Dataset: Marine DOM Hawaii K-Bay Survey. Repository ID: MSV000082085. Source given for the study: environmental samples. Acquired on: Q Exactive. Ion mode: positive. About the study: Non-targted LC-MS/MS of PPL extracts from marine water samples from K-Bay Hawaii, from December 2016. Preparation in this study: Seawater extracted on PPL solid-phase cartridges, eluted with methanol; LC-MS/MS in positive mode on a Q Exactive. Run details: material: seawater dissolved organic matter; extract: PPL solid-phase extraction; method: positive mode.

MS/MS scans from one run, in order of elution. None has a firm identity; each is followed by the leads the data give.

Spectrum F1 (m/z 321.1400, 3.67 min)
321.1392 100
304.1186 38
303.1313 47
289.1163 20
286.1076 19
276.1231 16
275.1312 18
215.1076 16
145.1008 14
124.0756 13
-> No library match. No formula scored well. Neutral losses: H2O to 303.1313.

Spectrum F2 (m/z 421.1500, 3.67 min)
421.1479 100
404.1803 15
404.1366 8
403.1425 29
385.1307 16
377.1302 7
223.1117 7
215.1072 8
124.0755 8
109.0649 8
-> Tentative composition C21H25O9+. This scan alone may not settle the call.

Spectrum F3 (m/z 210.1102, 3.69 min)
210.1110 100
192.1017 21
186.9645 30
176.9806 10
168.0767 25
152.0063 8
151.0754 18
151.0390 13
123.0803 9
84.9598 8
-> Tentative composition C9H17NNaO3+. This ion alone may not settle the call.

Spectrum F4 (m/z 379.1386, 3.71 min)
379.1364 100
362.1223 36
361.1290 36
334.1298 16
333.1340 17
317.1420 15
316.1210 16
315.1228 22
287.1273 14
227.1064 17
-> Likely formula C19H22O8 ([M+H]+, ion C19H23O8+). This scan alone may not settle the call.
Peak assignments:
  379.1364 = precursor
  361.1290 = C19H21O7+ (loss of H2O)
  333.1340 = C18H21O6+ (loss of CH2O2)
  315.1228 = C18H19O5+ (loss of CH2O2 + H2O)
  287.1273 = C17H19O4+ (loss of C2H4O4)
  227.1064 = C15H15O2+ (loss of C4H8O6)

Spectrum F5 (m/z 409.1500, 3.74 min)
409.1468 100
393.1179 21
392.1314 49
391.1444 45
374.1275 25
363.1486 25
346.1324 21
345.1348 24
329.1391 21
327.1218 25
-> Composition C20H25O9+; not identified further. This scan alone may not settle the call.
Peak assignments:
  409.1468 = precursor
  393.1179 = C19H21O9+ (loss of CH4)
  345.1348 = C19H21O6+ (loss of CH2O2 + H2O)
  329.1391 = C19H21O5+ (loss of CH4O4)
  327.1218 = C19H19O5+ (loss of CH6O4)

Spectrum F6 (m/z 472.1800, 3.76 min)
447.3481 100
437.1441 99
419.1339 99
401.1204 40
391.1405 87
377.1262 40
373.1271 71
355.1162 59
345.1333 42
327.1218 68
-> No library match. No formula scored well. Neutral losses: H2O + NH3 to 437.1441.

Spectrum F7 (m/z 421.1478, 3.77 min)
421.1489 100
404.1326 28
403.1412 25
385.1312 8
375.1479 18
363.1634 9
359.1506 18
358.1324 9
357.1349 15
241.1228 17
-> Tentative composition C21H25O9+.
Peak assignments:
  421.1489 = precursor
  403.1412 = C21H23O8+ (loss of H2O)
  359.1506 = C20H23O6+ (loss of CH2O3)
  357.1349 = C20H21O6+ (loss of CH2O2 + H2O)
  241.1228 = C16H17O2+ (loss of C5H8O7)

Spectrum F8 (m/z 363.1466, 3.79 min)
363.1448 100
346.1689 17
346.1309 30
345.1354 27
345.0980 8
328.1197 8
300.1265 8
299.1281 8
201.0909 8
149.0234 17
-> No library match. No formula scored well. Neutral losses: H2O to 345.1354.

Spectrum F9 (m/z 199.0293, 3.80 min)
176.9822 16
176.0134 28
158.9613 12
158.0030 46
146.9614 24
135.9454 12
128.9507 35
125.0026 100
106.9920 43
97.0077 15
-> Likely inorganic or metal-containing ion. This scan alone may not settle the call.

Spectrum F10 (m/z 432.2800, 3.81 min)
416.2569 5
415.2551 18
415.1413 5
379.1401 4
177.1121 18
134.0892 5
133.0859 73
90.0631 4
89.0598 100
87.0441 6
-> [M+NH4]+ of C18H38O10, probably Nonaethylene glycol, OCCOCCOCCOCCOCCOCCOCCOCCOCCO.
Peak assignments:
  415.2551 = C18H39O10+ (loss of NH3)
  177.1121 = C8H17O4+ (piece *CCOCCOCCOCCO)
  133.0859 = C6H13O3+ (piece *CCOCCOCCO)
  89.0598 = C4H9O2+ (piece *CCOCCO)
  87.0441 = C4H7O2+
Chance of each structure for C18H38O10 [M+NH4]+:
  Nonaethylene glycol, OCCOCCOCCOCCOCCOCCOCCOCCOCCO 0.86
  other 0.14

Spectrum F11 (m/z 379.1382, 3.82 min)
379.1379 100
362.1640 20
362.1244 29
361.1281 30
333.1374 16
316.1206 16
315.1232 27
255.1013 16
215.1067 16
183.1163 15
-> Likely formula C19H22O8 ([M+H]+, ion C19H23O8+). This scan alone may not settle the call.
Peak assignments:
  379.1379 = precursor
  361.1281 = C19H21O7+ (loss of H2O)
  315.1232 = C18H19O5+ (loss of CH2O2 + H2O)
  255.1013 = C16H15O3+ (loss of C3H8O5)
  215.1067 = C14H15O2+ (loss of C5H8O6)
  183.1163 = C14H15+ (loss of C5H8O8)

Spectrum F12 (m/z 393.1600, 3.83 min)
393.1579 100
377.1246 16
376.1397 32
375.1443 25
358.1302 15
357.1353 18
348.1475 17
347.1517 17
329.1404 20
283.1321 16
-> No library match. No formula scored well.

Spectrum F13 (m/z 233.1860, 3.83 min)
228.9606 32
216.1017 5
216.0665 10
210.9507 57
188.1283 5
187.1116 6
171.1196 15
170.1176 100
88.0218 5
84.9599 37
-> Tentative composition C11H25N2O3+. This scan alone may not settle the call.

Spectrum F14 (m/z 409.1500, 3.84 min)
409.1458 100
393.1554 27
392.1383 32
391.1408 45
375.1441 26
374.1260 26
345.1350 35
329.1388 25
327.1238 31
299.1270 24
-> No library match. No formula scored well. Neutral losses: H2O to 391.1408, CH2O2 + H2O to 345.1350.

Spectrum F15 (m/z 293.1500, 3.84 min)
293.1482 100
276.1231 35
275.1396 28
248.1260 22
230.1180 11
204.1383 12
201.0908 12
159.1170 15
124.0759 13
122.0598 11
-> Likely formula C15H20N2O4 ([M+H]+, ion C15H21N2O4+).
Peak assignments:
  293.1482 = precursor
  276.1231 = C15H18NO4+ (loss of NH3)
  275.1396 = C15H19N2O3+ (loss of H2O)
  230.1180 = C14H16NO2+ (loss of CH5NO2)
  204.1383 = C13H18NO+ (loss of C2H3NO3)
  201.0908 = C13H13O2+ (loss of C2H8N2O2)
  159.1170 = C12H15+ (loss of C3H6N2O4)
  124.0759 = C7H10NO+ (loss of C8H11NO3)
  122.0598 = C7H8NO+ (loss of C8H13NO3)
Chance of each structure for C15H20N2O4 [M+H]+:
  Bripiodionen, CC(C)C1OC(=C2C(=O)C(CC(N)=O)N=C2O)C=CC1C 0.17
  Epiderstatin, CC1CC(C)C(O)=NC1=CC(=O)CC1CC(=O)N=C(O)C1 0.09
  other 0.74

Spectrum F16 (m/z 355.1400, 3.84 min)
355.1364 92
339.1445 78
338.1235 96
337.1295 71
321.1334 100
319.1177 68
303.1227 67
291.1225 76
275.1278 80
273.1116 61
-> Likely metal adduct ion.

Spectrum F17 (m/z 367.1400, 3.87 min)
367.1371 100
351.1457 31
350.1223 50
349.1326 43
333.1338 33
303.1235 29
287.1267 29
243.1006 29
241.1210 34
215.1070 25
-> Likely metal adduct ion.

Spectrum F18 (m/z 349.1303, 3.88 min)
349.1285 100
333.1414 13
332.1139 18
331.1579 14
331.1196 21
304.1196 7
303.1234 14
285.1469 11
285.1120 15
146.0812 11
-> Tentative composition C18H21O7+. This scan alone may not settle the call.
Peak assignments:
  349.1285 = precursor
  331.1196 = C18H19O6+ (loss of H2O)
  303.1234 = C17H19O5+ (loss of CH2O2)
  285.1120 = C17H17O4+ (loss of CH2O2 + H2O)

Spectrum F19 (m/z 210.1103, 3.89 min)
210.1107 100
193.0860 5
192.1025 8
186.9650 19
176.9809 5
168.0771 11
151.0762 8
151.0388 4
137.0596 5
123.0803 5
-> Composition C9H17NNaO3+; not identified further. This ion alone may not settle the call.

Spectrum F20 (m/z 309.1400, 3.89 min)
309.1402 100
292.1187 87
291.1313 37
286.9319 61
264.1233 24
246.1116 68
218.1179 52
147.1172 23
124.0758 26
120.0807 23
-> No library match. No formula scored well. Neutral losses: H2O to 291.1313. Fragments with one fitting formula: 120.0807 C8H10N+.

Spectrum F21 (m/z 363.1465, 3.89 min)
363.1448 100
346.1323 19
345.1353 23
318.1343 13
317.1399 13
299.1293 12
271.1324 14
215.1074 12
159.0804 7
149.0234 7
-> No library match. No formula scored well. Neutral losses: H2O to 345.1353, CH2O2 to 317.1399, CH2O2 + H2O to 299.1293.

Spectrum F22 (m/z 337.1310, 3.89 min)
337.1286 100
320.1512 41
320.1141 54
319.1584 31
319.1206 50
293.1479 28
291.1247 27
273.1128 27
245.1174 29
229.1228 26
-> Probably not a sample metabolite as such: calcium adduct ion, CaC14H23N3O4+.

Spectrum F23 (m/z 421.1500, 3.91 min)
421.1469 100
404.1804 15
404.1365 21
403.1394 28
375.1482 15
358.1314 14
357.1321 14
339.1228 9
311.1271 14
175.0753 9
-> Tentative composition C21H25O9+.
Peak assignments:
  421.1469 = precursor
  403.1394 = C21H23O8+ (loss of H2O)
  357.1321 = C20H21O6+ (loss of CH2O2 + H2O)
  339.1228 = C20H19O5+ (loss of CH6O4)
  311.1271 = C19H19O4+ (loss of C2H6O5)
  175.0753 = C11H11O2+

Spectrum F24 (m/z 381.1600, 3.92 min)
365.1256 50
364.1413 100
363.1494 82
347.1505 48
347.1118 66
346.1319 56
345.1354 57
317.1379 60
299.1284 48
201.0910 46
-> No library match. No formula scored well. Neutral losses: H2O to 363.1494.

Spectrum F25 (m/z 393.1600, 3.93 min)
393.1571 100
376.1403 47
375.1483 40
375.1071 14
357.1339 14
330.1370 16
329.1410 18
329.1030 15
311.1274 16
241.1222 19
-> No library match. No formula scored well. Neutral losses: H2O to 375.1483.

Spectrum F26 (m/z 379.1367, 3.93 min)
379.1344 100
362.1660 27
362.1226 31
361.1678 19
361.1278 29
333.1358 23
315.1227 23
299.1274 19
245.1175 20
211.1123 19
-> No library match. No formula scored well. Neutral losses: H2O to 361.1278, CH2O2 + H2O to 315.1227.

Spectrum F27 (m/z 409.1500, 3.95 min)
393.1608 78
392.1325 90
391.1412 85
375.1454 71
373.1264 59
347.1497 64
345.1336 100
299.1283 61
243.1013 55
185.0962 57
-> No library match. No formula scored well. Neutral losses: H2O to 391.1412, CH2O2 + H2O to 345.1336.

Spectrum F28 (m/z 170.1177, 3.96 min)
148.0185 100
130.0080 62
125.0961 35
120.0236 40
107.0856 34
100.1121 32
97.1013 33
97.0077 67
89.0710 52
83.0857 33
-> Likely formula C9H15NO2 ([M+H]+, ion C9H16NO2+). Much of the strong signal is not assigned to this ion.

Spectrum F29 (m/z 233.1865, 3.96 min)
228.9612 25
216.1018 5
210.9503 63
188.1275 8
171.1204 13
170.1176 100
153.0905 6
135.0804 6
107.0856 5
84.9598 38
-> Tentative composition C11H25N2O3+. This scan alone may not settle the call. Much of the strong signal is not assigned to this ion.

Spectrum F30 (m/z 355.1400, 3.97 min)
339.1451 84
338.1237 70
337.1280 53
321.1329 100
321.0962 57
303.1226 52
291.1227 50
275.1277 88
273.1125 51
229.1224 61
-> Likely metal adduct ion.

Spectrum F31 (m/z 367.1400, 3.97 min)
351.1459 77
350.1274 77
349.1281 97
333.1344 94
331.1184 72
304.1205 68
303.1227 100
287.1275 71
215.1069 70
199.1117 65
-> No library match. Candidate ion formulas, none certain: C18H23O8+, score 0.56; C19H19N4O4+, score 0.44. The first would be C18H22O8 as [M+H]+. Assuming C18H23O8+: peaks explained: 349.1281 C18H21O7+, 331.1184 C18H19O6+, 303.1227 C17H19O5+, 287.1275 C17H19O4+, 215.1069 C14H15O2+, 199.1117 C14H15O+. Neutral losses: 2 H2O to 331.1184.

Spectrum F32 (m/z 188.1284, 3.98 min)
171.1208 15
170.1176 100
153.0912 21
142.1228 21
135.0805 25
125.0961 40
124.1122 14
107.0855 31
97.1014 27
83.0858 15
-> [M+H]+ of C9H17NO3; best candidate, uncertain: 9-amino-9-oxononanoic acid, NC(=O)CCCCCCCC(=O)O.
Peak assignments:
  170.1176 = C9H16NO2+ (loss of H2O)
  153.0912 = C9H13O2+ (loss of H2O + NH3)
  142.1228 = C8H16NO+ (loss of CH2O2)
  135.0805 = C9H11O+ (loss of 2 H2O + NH3)
  125.0961 = C8H13O+ (loss of CH5NO2)
  124.1122 = C8H14N+ (loss of CH2O2 + H2O)
  107.0855 = C8H11+ (loss of CH7NO3)
  97.1014 = C7H13+ (loss of C2H5NO3)
  83.0858 = C6H11+ (loss of C3H7NO3)
Chance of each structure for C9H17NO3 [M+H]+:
  9-amino-9-oxononanoic acid, NC(=O)CCCCCCCC(=O)O 0.51
  8-amino-7-oxononanoic acid, CC(N)C(=O)CCCCCC(=O)O 0.07
  8-amino-2-methyl-8-oxooctanoic acid, CC(CCCCCC(N)=O)C(=O)O 0.05
  other 0.37

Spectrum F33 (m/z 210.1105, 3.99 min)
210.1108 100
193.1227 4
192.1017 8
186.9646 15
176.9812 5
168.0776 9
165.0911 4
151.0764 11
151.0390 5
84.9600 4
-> Composition C9H17NNaO3+; not identified further. This ion alone may not settle the call.

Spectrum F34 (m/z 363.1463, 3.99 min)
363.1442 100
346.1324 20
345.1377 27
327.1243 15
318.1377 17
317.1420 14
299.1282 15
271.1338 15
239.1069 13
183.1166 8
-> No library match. No formula scored well. Neutral losses: H2O to 345.1377, 2 H2O to 327.1243, CH2O2 to 317.1420.
